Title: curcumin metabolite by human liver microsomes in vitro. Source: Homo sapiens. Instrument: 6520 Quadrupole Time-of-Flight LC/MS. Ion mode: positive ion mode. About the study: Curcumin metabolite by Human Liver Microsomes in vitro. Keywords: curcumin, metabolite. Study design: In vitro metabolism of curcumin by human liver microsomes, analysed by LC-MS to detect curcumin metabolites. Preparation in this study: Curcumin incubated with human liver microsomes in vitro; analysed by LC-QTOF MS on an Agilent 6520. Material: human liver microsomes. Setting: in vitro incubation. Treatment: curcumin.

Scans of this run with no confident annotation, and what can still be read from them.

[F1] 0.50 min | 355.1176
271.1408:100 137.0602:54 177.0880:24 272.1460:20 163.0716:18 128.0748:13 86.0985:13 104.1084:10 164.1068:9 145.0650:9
Ion formula probably C20H19O6+. Much of the strong signal is not assigned to this ion.

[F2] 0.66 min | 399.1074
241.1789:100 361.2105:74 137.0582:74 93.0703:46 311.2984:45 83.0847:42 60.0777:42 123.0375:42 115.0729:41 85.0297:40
Low-mass fragments fit 93.0703 C7H9+, 83.0847 C6H11+.

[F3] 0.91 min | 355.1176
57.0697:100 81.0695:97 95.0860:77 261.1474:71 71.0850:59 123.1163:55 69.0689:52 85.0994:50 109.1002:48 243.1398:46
Low-mass fragments fit 123.1163 C9H15+, 109.1002 C8H13+, 95.0860 C7H11+, 81.0695 C6H9+, 71.0850 C5H11+, 69.0689 C5H9+, 57.0697 C4H9+.

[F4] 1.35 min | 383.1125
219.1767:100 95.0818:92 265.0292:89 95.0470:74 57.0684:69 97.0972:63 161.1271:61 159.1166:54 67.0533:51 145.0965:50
Ion formula probably C21H19O7+. Much of the strong signal is not assigned to this ion.

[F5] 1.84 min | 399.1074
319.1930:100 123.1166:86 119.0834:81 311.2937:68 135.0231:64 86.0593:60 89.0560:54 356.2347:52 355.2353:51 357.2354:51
Low-mass fragments fit 123.1166 C9H15+, 86.0593 C4H8NO+.

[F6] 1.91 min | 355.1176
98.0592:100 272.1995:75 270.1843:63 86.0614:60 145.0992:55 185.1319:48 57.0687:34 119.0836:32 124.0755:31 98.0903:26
Low-mass fragments fit 57.0687 C4H9+.

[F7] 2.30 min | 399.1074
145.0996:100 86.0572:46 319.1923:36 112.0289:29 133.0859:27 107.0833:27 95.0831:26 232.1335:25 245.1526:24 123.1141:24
Low-mass fragments fit 133.0859 C6H13O3+. Possible markers: 133.0859 (polyethylene glycol unit).

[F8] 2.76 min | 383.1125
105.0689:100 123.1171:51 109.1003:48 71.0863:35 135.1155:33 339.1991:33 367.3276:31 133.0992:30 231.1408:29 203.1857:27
Low-mass fragments fit 123.1171 C9H15+, 109.1003 C8H13+, 105.0689 C8H9+, 71.0863 C5H11+.

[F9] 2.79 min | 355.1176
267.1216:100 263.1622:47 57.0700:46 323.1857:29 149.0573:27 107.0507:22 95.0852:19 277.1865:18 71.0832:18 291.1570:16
Ion formula probably C20H19O6+. Much of the strong signal is not assigned to this ion.

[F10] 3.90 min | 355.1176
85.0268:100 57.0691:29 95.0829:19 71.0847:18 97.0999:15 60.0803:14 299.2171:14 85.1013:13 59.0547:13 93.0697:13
Ion formula probably C20H19O6+. This scan alone may not settle the call. Much of the strong signal is not assigned to this ion.

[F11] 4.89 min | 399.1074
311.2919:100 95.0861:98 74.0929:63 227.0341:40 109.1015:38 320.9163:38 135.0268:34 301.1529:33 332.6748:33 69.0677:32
Low-mass fragments fit 109.1015 C8H13+, 95.0861 C7H11+.

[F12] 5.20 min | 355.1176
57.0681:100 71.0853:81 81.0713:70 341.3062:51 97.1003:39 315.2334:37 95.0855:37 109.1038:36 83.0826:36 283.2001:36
Ion formula probably C20H19O6+. Much of the strong signal is not assigned to this ion.

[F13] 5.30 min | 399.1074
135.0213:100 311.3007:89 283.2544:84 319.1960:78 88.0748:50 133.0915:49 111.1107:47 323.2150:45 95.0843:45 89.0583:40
Low-mass fragments fit 88.0748 C4H10NO+.

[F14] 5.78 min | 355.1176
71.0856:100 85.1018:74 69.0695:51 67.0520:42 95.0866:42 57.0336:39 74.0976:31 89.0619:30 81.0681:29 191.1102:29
Ion formula probably C20H19O6+. Much of the strong signal is not assigned to this ion.

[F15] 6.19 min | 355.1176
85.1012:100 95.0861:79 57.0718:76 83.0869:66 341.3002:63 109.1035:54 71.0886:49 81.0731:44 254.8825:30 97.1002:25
Ion formula probably C20H19O6+. Much of the strong signal is not assigned to this ion.

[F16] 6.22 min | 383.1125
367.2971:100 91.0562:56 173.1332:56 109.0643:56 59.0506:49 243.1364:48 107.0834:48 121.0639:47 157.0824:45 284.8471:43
No annotation.

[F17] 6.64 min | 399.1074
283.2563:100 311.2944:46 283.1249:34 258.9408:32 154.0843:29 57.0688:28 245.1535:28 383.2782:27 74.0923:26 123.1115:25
Low-mass fragments fit 57.0688 C4H9+.

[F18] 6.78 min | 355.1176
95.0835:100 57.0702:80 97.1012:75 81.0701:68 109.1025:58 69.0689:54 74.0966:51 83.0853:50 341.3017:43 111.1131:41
Low-mass fragments fit 97.1012 C7H13+, 83.0853 C6H11+, 81.0701 C6H9+, 74.0966 C4H12N+, 69.0689 C5H9+, 57.0702 C4H9+.

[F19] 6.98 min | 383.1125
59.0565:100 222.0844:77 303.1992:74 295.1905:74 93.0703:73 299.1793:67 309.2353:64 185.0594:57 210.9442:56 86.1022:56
Ion formula probably C21H19O7+. Much of the strong signal is not assigned to this ion.

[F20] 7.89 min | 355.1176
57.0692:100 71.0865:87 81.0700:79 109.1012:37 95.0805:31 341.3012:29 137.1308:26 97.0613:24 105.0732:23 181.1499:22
Ion formula probably C20H19O6+. Much of the strong signal is not assigned to this ion.

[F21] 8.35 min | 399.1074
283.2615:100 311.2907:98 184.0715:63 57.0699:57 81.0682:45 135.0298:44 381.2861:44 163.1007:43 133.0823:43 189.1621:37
Low-mass fragments fit 57.0699 C4H9+.

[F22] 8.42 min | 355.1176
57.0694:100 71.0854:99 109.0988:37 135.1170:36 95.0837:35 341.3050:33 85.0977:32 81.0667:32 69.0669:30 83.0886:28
Ion formula probably C20H19O6+. Much of the strong signal is not assigned to this ion.

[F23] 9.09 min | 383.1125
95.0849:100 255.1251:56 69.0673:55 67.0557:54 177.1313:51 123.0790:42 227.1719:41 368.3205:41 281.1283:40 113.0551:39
Low-mass fragments fit 95.0849 C7H11+.

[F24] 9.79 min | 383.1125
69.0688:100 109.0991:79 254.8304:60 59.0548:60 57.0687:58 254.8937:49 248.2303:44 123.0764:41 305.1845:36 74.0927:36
Low-mass fragments fit 69.0688 C5H9+, 57.0687 C4H9+.

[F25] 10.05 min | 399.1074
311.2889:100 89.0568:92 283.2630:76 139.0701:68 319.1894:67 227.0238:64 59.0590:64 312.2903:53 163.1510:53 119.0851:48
Low-mass fragments fit 119.0851 C9H11+.

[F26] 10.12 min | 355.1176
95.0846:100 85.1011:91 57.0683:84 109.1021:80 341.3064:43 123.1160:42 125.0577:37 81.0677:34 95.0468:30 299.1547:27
Ion formula probably C20H19O6+. Much of the strong signal is not assigned to this ion.

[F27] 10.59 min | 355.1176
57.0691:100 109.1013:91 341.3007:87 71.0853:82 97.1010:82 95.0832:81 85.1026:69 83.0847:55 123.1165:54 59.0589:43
Ion formula probably C20H19O6+. Much of the strong signal is not assigned to this ion.

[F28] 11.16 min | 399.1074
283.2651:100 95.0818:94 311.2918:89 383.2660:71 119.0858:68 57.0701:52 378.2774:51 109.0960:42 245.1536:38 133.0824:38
Low-mass fragments fit 119.0858 C9H11+, 57.0701 C4H9+.

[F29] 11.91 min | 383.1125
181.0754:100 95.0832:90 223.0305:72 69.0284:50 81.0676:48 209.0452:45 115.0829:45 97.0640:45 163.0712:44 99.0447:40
Ion formula probably C21H19O7+. This scan alone may not settle the call. Much of the strong signal is not assigned to this ion.

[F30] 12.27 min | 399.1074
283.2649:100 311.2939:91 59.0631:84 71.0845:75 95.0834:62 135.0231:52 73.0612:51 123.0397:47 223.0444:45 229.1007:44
Low-mass fragments fit 71.0845 C5H11+.

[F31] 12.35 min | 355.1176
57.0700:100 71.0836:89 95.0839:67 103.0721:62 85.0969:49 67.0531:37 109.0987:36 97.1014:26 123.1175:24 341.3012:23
Ion formula probably C20H19O6+. Much of the strong signal is not assigned to this ion.

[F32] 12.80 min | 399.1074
85.0274:100[C4H5O2+] 311.2977:17 86.0335:17 112.9967:13 283.2630:12 135.0266:11 71.0845:10[C5H11+] 89.0599:10[C4H9O2+] 319.1906:9 340.2559:8
Ion formula probably C21H19O8+.

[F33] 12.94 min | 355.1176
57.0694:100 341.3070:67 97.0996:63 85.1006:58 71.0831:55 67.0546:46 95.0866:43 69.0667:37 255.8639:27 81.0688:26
Ion formula probably C20H19O6+. Much of the strong signal is not assigned to this ion.

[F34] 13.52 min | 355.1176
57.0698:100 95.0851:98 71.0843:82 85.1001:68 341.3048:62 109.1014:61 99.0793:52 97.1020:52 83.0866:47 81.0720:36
Ion formula probably C20H19O6+. This scan alone may not settle the call.
